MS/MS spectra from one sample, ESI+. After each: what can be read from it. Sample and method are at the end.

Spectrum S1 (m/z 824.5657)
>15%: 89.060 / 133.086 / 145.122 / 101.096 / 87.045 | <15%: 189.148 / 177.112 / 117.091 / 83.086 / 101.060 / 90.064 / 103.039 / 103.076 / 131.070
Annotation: By mass alone: 101.096 C6H13O+, 89.060 C4H9O2+, 87.045 C4H7O2+. Possible markers: 89.060 (polyethylene glycol unit). tR 4.0 min.

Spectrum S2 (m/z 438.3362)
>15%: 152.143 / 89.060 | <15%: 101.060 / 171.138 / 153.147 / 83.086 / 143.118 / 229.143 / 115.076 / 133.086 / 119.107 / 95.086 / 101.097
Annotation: By mass alone: 152.143 C10H18N+, 101.060 C5H9O2+, 89.060 C4H9O2+. Possible markers: 89.060 (polyethylene glycol unit). Candidate ion formulas, none certain: C29H44NO2+ (score 0.73, explains 80%). tR 4.3 min.

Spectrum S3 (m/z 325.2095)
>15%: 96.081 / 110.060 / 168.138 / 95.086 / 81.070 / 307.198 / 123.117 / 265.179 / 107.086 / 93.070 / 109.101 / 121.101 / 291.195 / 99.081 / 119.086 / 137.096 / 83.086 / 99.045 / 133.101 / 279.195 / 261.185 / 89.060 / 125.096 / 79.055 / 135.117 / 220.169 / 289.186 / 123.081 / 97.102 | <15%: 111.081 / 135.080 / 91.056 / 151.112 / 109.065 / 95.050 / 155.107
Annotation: By mass alone: 110.060 C6H8NO+, 96.081 C6H10N+, 95.086 C7H11+. Candidate ion formulas, none certain: C15H30N2NaO4+ (score 0.08, explains 87%). tR 4.3 min.

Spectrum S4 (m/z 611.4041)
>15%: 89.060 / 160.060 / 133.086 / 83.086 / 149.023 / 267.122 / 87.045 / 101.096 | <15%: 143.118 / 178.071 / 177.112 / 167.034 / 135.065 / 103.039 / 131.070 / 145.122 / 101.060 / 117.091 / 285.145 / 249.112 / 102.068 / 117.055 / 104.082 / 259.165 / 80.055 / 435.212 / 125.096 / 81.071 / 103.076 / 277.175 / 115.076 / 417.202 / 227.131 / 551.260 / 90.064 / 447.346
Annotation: By mass alone: 89.060 C4H9O2+, 87.045 C4H7O2+, 83.086 C6H11+. Possible markers: 89.060 (polyethylene glycol unit). tR 4.3 min.

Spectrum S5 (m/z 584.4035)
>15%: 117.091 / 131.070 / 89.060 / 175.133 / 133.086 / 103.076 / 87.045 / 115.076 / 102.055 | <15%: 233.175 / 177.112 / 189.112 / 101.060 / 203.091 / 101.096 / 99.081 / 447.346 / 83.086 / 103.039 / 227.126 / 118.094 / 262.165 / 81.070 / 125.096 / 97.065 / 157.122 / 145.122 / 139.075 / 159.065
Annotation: Best ion formula, uncertain: C28H58NO11+. This spectrum alone may not be enough to confirm it. tR 4.3 min.

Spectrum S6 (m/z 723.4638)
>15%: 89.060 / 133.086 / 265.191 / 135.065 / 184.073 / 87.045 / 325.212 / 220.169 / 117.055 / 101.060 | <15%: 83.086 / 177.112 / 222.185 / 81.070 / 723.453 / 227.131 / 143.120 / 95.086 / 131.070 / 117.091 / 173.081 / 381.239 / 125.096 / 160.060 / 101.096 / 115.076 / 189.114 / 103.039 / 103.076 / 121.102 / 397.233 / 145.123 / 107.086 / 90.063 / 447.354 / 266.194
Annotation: By mass alone: 117.055 C5H9O3+, 89.060 C4H9O2+, 87.045 C4H7O2+. Possible markers: 89.060 (polyethylene glycol unit). tR 4.5 min.

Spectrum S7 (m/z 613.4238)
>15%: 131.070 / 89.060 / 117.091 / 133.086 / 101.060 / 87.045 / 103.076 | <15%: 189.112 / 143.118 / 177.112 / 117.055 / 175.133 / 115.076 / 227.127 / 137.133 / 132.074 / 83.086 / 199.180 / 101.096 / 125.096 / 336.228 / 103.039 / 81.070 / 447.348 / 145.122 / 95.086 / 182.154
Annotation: By mass alone: 131.070 C6H11O3+, 117.091 C6H13O2+, 89.060 C4H9O2+. Possible markers: 89.060 (polyethylene glycol unit). tR 4.5 min.

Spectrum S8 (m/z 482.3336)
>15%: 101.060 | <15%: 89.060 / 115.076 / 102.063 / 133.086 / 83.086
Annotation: By mass alone: 115.076 C6H11O2+, 101.060 C5H9O2+, 89.060 C4H9O2+. Candidate ion formulas, none certain: C23H48NO9+ (score 0.13, explains 91%). tR 4.6 min.

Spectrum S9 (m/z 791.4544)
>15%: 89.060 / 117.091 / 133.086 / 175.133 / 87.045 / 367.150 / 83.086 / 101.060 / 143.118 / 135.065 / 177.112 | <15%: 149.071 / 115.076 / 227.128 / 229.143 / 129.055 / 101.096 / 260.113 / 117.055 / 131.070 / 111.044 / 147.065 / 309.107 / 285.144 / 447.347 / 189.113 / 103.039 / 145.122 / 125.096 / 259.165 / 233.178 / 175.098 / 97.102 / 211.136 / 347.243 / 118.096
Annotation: By mass alone: 117.091 C6H13O2+, 89.060 C4H9O2+, 87.045 C4H7O2+. Possible markers: 89.060 (polyethylene glycol unit). tR 4.6 min.

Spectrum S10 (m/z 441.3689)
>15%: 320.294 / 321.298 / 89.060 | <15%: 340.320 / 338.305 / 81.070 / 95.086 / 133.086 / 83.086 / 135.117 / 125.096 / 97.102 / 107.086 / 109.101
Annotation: [M+H]+ of C25H48N2O4; a weak lead is CCCCCCC(O)CC=CCCCCCCCC(=O)NCCC[N+](C)(C)CC(=O)[O-] or something close to it. tR 4.6 min.
Possible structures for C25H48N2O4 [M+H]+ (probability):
  CCCCCCC(O)CC=CCCCCCCCC(=O)NCCC[N+](C)(C)CC(=O)[O-], p=0.58
  none of these, p=0.42

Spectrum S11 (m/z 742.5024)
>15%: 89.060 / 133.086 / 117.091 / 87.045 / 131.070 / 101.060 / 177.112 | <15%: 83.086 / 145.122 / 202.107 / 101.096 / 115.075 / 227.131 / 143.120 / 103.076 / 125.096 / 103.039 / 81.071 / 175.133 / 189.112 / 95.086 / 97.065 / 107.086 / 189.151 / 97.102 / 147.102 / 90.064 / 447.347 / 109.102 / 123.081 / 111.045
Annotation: Candidate ion formulas, none certain: C40H73NO9P+ (score 0.56, explains 96%). The first would be C40H72NO9P as [M+H]+. Assuming C40H73NO9P+: peaks explained: 117.091 C6H13O2+, 87.045 C4H7O2+. tR 4.7 min.

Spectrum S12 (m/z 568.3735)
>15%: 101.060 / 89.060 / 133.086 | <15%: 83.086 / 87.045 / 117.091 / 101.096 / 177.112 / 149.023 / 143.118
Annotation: By mass alone: 101.060 C5H9O2+, 89.060 C4H9O2+, 83.086 C6H11+. Possible markers: 89.060 (polyethylene glycol unit). tR 4.8 min.

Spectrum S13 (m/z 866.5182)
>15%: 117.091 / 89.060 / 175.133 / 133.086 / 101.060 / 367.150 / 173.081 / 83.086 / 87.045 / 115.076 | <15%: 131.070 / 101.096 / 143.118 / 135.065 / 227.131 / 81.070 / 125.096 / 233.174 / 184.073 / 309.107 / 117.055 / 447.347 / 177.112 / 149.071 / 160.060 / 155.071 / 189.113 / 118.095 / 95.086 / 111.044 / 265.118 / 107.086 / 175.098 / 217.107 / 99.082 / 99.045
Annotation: By mass alone: 117.091 C6H13O2+, 101.060 C5H9O2+, 89.060 C4H9O2+. Possible markers: 89.060 (polyethylene glycol unit). tR 4.8 min.

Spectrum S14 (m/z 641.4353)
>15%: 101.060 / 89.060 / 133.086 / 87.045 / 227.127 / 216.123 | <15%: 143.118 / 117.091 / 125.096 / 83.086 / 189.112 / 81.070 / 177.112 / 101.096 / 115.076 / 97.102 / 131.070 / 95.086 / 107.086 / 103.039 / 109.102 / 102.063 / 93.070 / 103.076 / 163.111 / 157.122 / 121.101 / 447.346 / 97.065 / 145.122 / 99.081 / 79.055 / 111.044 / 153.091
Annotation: By mass alone: 101.060 C5H9O2+, 89.060 C4H9O2+, 87.045 C4H7O2+. Possible markers: 89.060 (polyethylene glycol unit). Candidate ion formulas, none certain: C34H61N2O9+ (score 0.12, explains 94%). tR 4.8 min.

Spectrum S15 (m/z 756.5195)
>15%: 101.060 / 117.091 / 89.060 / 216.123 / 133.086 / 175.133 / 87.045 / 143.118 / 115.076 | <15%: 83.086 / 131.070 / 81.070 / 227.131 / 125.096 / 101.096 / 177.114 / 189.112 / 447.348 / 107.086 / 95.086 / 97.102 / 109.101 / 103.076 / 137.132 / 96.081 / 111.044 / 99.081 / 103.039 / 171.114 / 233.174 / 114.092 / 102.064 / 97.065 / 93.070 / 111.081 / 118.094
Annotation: By mass alone: 117.091 C6H13O2+, 101.060 C5H9O2+, 89.060 C4H9O2+. Possible markers: 89.060 (polyethylene glycol unit). tR 4.9 min.

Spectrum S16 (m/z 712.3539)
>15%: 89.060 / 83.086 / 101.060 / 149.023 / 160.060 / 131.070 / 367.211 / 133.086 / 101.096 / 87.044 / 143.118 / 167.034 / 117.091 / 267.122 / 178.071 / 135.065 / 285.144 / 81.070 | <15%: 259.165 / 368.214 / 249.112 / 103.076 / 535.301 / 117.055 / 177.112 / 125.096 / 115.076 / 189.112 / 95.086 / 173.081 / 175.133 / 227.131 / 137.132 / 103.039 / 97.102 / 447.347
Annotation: By mass alone: 101.060 C5H9O2+, 89.060 C4H9O2+, 83.086 C6H11+. Possible markers: 89.060 (polyethylene glycol unit). tR 4.9 min.

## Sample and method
Listed for the study as a whole: Homo sapiens, environmental samples
Mass spectrometer: Orbitrap (Q-Exactive)
Preparation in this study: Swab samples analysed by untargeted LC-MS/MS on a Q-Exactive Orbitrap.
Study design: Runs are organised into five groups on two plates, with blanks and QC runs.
This injection: material: swab
